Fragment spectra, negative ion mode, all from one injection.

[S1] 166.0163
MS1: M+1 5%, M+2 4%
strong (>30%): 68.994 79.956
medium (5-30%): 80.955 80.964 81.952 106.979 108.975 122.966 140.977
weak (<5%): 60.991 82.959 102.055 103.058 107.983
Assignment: Reads as inorganic or metal-containing ion. RT = 3.8 min Energy setting: 35.

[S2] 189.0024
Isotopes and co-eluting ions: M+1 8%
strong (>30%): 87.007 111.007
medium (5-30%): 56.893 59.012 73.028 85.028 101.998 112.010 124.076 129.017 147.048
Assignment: Ion C6H5O7-, likely [M-H]- of C6H6O7; structure open. Much of the strong signal is not assigned to this ion. RT = 3.8 min Energy setting: 35.

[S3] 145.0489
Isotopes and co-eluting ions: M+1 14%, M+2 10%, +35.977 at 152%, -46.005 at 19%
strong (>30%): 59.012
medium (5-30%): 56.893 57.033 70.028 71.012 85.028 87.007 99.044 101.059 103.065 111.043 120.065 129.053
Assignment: Ion formula probably C6H9O4-. The call may need more than this one scan. Much of the strong signal is not assigned to this ion. RT = 3.8 min Energy setting: 35.

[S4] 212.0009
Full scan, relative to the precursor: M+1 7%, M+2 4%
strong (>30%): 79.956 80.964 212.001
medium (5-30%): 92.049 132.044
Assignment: Composition C8H6NO4S-; not identified further. A better scan would help confirm this. Much of the strong signal is not assigned to this ion. RT = 3.9 min Energy setting: 35.

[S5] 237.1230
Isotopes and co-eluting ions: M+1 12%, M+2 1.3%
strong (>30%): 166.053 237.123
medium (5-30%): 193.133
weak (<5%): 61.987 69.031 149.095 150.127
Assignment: Ion formula probably C12H17N2O3-. A better scan would help confirm this. RT = 3.9 min Energy setting: 35.

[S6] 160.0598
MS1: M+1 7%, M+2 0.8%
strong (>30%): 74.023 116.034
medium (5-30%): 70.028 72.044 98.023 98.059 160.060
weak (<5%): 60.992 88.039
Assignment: Composition C6H10NO4-; not identified further. Much of the strong signal is not assigned to this ion. RT = 4.0 min Energy setting: 35.

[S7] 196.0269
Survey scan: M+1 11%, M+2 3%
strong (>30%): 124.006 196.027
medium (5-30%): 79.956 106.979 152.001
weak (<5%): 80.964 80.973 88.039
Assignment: Ion C5H10NO5S-, likely [M-H]- of C5H11NO5S; structure open. RT = 4.0 min Energy setting: 35.

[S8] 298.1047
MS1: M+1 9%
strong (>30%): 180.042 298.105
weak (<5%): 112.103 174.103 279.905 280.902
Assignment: Formula candidates: C12H16N3O6-, score 0.16. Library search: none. RT = 4.0 min Energy setting: 35.

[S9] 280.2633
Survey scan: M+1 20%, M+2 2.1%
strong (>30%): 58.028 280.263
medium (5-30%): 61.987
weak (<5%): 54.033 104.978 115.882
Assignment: Ion C18H34NO-, likely [M-H]- of C18H35NO; structure open. RT = 4.0 min Energy setting: 35.

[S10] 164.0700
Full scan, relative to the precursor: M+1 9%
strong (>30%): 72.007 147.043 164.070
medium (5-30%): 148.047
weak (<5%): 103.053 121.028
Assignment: Composition C9H10NO2-; not identified further. A better scan would help confirm this. RT = 4.1 min Energy setting: 35.

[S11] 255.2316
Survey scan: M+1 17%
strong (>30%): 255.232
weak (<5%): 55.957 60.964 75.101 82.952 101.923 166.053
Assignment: Ion formula probably C16H31O2-. RT = 4.1 min Energy setting: 35.

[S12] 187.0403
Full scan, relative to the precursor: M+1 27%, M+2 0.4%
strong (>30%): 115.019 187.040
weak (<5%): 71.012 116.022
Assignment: Formula candidates: C11H7O3-, score 0.25. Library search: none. RT = 4.2 min Energy setting: 35.

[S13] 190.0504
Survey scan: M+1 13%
strong (>30%): 190.050 [precursor]
medium (5-30%): 115.019 118.029 [C7H4NO- loss of C3H4O2]
weak (<5%): 71.012 74.022 82.953 84.950 85.028 87.007 102.054 111.007 116.022 117.033 146.044
Assignment: Ion formula probably C10H8NO3-. RT = 4.2 min Energy setting: 35.

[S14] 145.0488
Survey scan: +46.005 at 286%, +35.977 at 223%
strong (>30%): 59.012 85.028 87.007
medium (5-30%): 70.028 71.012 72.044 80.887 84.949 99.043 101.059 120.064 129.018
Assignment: Mass differences fit CO2 to 101.059, CH2O2 to 99.043, C2H4O2 to 85.028. No confident formula. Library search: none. RT = 4.2 min Energy setting: 40.

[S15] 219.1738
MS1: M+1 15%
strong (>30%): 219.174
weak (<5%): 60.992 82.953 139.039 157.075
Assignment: Ion formula probably C15H23O-. RT = 4.2 min Energy setting: 35.

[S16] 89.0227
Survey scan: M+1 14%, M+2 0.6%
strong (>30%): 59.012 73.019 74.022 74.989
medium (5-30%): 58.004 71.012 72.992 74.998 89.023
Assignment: Mass differences fit H2O to 71.012, CH2O to 59.012. No confident formula. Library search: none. RT = 4.2 min Energy setting: 35.

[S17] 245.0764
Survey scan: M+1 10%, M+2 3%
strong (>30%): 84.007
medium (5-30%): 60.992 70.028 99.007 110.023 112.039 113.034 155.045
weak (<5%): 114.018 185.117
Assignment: Composition C9H13N2O6-; not identified further. RT = 4.3 min Energy setting: 35.

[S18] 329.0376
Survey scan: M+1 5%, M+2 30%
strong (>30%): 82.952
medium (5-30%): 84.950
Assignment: Reads as inorganic or metal-containing ion. RT = 4.3 min Energy setting: 35.

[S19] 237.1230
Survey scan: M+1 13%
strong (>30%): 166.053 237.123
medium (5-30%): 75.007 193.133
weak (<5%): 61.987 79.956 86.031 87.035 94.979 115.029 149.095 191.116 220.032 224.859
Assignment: Ion formula probably C12H17N2O3-. A better scan would help confirm this. RT = 4.3 min Energy setting: 35.

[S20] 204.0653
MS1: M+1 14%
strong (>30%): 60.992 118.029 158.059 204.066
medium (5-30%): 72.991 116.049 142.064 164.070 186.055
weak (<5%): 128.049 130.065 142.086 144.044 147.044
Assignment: Composition C11H10NO3-; not identified further. RT = 4.3 min Energy setting: 35.

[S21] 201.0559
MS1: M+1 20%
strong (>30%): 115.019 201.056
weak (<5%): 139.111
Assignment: Ion formula probably C12H9O3-. RT = 4.4 min Energy setting: 35.

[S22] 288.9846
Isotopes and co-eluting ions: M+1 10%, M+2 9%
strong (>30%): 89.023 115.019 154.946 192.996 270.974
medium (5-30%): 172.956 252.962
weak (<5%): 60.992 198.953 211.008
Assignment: Mass differences fit H2O to 270.974. Formula candidates: C10H9O6S2-, score 0.17. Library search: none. RT = 4.4 min Energy setting: 35.

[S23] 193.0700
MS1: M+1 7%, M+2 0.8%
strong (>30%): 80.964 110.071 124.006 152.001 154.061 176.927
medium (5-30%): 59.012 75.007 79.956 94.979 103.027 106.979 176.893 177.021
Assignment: Composition C7H13O6-; not identified further. A better scan would help confirm this. Much of the strong signal is not assigned to this ion. RT = 4.4 min Energy setting: 35.

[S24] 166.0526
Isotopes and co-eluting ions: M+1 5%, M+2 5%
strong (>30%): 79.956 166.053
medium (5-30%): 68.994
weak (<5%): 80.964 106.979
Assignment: Reads as inorganic or metal-containing ion. A better scan would help confirm this. RT = 4.5 min Energy setting: 35.

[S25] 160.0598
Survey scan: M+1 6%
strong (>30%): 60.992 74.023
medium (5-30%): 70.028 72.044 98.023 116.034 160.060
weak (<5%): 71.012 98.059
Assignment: Composition C6H10NO4-; not identified further. Much of the strong signal is not assigned to this ion. RT = 4.5 min Energy setting: 35.

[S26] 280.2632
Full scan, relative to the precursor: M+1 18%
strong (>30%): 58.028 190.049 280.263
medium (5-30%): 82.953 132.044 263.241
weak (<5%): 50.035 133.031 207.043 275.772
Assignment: Ion formula probably C18H34NO-. Much of the strong signal is not assigned to this ion. RT = 4.5 min Energy setting: 35.

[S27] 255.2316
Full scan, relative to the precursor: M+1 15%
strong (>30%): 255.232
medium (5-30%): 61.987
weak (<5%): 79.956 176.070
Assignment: Ion formula probably C16H31O2-. RT = 4.6 min Energy setting: 35.

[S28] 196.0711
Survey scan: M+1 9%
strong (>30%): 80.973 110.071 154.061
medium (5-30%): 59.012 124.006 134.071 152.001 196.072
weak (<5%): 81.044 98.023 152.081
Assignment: [M-H]- of C8H11N3O3; best candidate, uncertain: N-Acetylhistidine, CC(=O)NC(Cc1cnc[nH]1)C(=O)O. RT = 4.6 min Energy setting: 35.

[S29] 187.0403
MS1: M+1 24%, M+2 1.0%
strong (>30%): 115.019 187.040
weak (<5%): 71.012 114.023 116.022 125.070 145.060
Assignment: Formula candidates: C11H7O3-, score 0.37. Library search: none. RT = 4.6 min Energy setting: 35.

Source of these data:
Source: Mus musculus
Mass spectrometer: Thermo Q Exactive Orbitrap
Study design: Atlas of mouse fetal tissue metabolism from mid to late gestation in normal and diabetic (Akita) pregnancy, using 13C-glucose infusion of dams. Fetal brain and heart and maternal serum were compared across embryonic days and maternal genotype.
Treatment: 13C-glucose infusion of dam for 3 hours
Genotype: wild type dam
Health: normal pregnancy (euglycemic)
Time: embryonic day 18
Material: maternal serum
Data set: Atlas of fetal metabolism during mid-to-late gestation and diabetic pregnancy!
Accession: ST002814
